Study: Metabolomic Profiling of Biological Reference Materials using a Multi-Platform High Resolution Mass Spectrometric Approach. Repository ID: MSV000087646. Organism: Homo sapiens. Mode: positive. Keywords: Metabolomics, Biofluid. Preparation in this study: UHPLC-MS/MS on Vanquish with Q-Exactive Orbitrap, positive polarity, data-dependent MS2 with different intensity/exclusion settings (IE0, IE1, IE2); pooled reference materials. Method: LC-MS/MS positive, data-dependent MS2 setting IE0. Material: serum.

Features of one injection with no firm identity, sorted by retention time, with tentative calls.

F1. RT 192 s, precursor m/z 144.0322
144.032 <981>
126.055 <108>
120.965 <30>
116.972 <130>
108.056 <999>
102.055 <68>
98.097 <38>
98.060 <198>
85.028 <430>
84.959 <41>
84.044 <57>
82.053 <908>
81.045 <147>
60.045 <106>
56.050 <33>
Tentative composition C5H7ClN3+. (p = 0.61).
Peaks:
81.045 C4H5N2+ (loss of CH2ClN)
108.056 C5H6N3+ (loss of HCl)
144.032 precursor

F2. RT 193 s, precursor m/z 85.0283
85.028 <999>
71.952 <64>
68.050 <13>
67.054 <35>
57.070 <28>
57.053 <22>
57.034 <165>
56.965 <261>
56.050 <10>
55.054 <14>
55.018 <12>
C4H5O2+; most likely C4H4O2 as [M+H]+. No structure assigned.

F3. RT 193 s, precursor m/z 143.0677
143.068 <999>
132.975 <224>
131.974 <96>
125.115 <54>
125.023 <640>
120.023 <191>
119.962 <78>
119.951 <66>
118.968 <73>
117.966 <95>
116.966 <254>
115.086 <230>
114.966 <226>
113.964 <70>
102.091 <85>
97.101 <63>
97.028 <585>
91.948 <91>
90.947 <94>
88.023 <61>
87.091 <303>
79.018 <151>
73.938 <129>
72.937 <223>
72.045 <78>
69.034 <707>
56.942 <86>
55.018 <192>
Small ions: 97.028 C5H5O2+, 72.045 C3H6NO+, 69.034 C4H5O+. Formula: undetermined. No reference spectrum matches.

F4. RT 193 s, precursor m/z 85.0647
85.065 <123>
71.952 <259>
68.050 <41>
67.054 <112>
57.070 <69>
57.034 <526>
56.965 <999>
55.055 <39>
C5H9O+; most likely C5H8O as [M+H]+. No structure assigned.

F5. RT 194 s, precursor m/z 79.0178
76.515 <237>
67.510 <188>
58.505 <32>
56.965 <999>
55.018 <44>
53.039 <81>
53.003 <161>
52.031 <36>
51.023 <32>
Ion formula C5H3O+; adduct and structure open. Possibly formed in the source. Much of the strong signal is not assigned to this ion.

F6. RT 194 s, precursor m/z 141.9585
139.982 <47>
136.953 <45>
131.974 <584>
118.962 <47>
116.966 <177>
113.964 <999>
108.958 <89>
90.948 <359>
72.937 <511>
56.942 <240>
Likely inorganic or metal-containing ion. (p = 0.80)

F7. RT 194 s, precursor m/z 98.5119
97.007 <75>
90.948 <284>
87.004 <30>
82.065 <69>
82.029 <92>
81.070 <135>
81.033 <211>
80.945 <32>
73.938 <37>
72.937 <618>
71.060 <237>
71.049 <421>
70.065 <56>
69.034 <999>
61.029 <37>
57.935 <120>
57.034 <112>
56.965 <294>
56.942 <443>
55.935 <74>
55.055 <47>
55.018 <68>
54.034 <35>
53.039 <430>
Formula: undetermined. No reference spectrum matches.

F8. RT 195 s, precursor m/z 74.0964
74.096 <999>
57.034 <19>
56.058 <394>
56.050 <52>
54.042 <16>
Ion formula C4H12N+; adduct and structure open.

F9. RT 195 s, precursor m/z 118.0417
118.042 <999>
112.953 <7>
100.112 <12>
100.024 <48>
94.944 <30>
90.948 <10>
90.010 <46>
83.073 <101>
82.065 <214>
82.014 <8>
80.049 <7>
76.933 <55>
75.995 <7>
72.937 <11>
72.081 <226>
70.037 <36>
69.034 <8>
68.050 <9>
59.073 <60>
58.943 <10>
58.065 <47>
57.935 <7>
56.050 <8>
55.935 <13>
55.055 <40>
Losses from the precursor: C2H4 to 90.010, HCl to 82.065. Small ions: 82.065 C5H8N+, 58.065 C3H8N+, 55.055 C4H7+. Formula: undetermined. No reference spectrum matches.

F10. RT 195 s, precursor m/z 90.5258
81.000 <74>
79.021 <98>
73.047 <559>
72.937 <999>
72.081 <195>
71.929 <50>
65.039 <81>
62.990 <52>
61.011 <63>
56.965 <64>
Formula: undetermined. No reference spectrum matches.

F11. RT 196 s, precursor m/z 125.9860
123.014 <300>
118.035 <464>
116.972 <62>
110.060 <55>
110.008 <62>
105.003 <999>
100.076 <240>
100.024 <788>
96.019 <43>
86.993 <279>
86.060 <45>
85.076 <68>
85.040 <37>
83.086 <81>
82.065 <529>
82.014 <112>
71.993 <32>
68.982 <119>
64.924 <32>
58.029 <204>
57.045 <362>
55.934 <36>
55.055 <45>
Reads as magnesium adduct ion (MgC3H4NOS+). (p = 0.63)

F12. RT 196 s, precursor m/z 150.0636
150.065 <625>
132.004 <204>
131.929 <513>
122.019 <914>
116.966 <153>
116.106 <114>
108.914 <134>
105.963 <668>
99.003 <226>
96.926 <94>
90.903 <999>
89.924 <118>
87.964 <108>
Tentative composition C5H9N3NaO+. Another ion of the same compound would help confirm this.

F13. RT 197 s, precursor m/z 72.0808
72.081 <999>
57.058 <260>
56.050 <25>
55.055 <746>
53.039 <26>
C4H10N+; most likely C4H9N as [M+H]+. No structure assigned. (p = 0.92).
Peaks:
55.055 C4H7+ (loss of NH3)
72.081 precursor
Candidates, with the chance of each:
Pyrrolidine, C1CCNC1 as [M+H]+, p=0.19
1-amino-2-methylpropan-2-ol, CC(C)(O)CN as [M+H-H2O]+, p=0.05
none of these, p=0.76

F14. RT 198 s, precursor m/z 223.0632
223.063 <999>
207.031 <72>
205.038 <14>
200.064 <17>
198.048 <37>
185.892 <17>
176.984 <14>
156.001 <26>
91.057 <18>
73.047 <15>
Likely siloxane background ion. (p = 0.95)

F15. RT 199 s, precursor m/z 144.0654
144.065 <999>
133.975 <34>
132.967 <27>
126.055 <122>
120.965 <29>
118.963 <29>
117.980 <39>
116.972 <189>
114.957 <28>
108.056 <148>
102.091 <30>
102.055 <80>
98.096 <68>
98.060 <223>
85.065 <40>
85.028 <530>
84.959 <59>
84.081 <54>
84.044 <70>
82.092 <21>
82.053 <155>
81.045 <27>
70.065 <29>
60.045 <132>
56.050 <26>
Ion formula C6H10NO3+; adduct and structure open. A better scan would help confirm this. (p = 0.96).
Peaks:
56.050 C3H6N+ (loss of C3H4O3)
60.045 C2H6NO+ (loss of C4H4O2)
70.065 C4H8N+ (loss of C2H2O3)
84.044 C4H6NO+ (loss of C2H4O2)
85.028 C4H5O2+ (loss of C2H5NO)
85.065 C5H9O+ (loss of CHNO2)
98.060 C5H8NO+ (loss of CH2O2)
102.055 C4H8NO2+ (loss of C2H2O)
126.055 C6H8NO2+ (loss of H2O)
144.065 precursor
